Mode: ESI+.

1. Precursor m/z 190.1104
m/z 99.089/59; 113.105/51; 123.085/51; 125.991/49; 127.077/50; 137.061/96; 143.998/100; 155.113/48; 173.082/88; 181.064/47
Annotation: Best ion formula, uncertain: C8H16NO4+. A better scan would help confirm this. Some main peaks are unassigned, so the spectrum may be mixed. Elutes at 78 s.

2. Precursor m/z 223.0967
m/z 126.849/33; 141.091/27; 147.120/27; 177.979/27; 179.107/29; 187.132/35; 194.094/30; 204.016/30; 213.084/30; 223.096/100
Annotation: Best ion formula, uncertain: C10H16NaO4+. Another ion of the same compound would help confirm this. Some main peaks are unassigned, so the spectrum may be mixed. Elutes at 78 s.

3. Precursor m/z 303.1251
m/z 114.092/10; 137.062/100 [C8H9O2+ loss of C9H10O3]; 151.906/13; 153.089/11; 181.066/12 [C13H9O+ loss of C4H10O4]; 197.060/10 [C13H9O2+ loss of C4H10O3]; 197.167/11; 223.144/11; 283.025/10; 285.116/18 [C17H17O4+ loss of H2O]
Annotation: Best ion formula, uncertain: C17H19O5+. Confidence 0.57. Elutes at 78 s.

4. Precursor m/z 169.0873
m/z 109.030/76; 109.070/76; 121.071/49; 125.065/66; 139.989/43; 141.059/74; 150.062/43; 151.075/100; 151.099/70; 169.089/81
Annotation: C9H13O3+; most likely C9H12O3 as [M+H]+. No structure assigned. Elutes at 79 s.

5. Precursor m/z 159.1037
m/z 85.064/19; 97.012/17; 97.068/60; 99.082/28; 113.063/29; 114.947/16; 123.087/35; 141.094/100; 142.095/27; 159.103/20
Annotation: Best ion formula, uncertain: C8H15O3+. A better scan would help confirm this. Some main peaks are unassigned, so the spectrum may be mixed. Elutes at 80 s.

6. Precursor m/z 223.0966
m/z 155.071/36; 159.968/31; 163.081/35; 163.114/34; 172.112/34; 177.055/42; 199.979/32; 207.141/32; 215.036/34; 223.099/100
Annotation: Losses from the precursor: C2H6O to 177.055. Formula: undetermined. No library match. Elutes at 80 s.

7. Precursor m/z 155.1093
m/z 81.073/60; 83.049/61 [C5H7O+ loss of C4H8O]; 95.050/72 [C6H7O+ loss of C3H8O]; 95.088/100 [C7H11+ loss of C2H4O2]; 105.039/50; 109.101/99 [C8H13+ loss of CH2O2]; 111.080/82 [C7H11O+ loss of C2H4O]; 112.050/57; 137.101/55; 155.109/74 [C9H15O2+ (precursor)]
Annotation: Ion formula C9H15O2+; adduct and structure open. A better scan would help confirm this. Confidence 0.94. Elutes at 80 s.
Chance of each structure for C9H14O2 [M+H]+: 8% 5-pentyl-3H-furan-2-one, CCCCCC1=CCC(=O)O1 | 5% ethyl 1-allylcyclopropanecarboxylate, C=CCC1(C(=O)OCC)CC1 | 87% other

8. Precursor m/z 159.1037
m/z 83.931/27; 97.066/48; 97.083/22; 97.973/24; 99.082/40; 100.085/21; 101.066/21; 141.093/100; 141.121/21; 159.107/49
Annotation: Best ion formula, uncertain: C8H15O3+. Elutes at 81 s.

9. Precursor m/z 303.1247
m/z 107.067/9; 137.062/100 [C8H9O2+ loss of C9H10O3]; 139.089/11; 161.099/9 [C11H13O+ loss of C6H6O4]; 185.085/11; 209.044/9; 213.091/11 [C14H13O2+ loss of C3H6O3]; 215.073/10 [C13H11O3+ loss of C4H8O2]; 229.038/10; 270.110/11
Annotation: Best ion formula, uncertain: C17H19O5+. Confidence 0.54. Elutes at 82 s.

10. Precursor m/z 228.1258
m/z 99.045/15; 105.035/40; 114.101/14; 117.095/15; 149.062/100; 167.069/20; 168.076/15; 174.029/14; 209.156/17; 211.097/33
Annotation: Best ion formula, uncertain: C11H18NO4+. A better scan would help confirm this. Elutes at 82 s.

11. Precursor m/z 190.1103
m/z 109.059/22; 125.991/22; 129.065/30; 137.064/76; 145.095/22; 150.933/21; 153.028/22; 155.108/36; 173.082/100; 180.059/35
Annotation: Best ion formula, uncertain: C8H16NO4+. A better scan would help confirm this. Some main peaks are unassigned, so the spectrum may be mixed. Elutes at 82 s.

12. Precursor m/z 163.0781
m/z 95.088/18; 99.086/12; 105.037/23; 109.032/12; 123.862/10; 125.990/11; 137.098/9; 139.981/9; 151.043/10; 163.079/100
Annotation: Best ion formula, uncertain: C10H11O2+. A better scan would help confirm this. Elutes at 85 s.

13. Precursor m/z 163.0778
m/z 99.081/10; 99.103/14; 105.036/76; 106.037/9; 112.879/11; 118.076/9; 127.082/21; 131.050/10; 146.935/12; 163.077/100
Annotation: Best ion formula, uncertain: C10H11O2+. A better scan would help confirm this. Elutes at 86 s.

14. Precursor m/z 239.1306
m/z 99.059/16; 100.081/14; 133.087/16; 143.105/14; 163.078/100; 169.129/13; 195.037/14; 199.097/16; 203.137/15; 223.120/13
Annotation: Ion formula C13H19O4+; adduct and structure open. A better scan would help confirm this. Elutes at 86 s.

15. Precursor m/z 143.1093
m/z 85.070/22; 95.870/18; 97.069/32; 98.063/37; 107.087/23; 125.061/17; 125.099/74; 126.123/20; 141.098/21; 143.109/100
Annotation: Ion formula C8H15O2+; adduct and structure open. A better scan would help confirm this. Some main peaks are unassigned, so the spectrum may be mixed. Elutes at 86 s.

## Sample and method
Source: Homo sapiens
Acquired on: maXis
Study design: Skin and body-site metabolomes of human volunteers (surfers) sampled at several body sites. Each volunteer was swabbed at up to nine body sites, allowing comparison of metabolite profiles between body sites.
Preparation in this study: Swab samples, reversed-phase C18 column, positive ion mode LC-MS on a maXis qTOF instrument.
Material: skin swab, chest
Method: C18 column, positive mode, maXis
Dataset: Surferbiome Morocco
MassIVE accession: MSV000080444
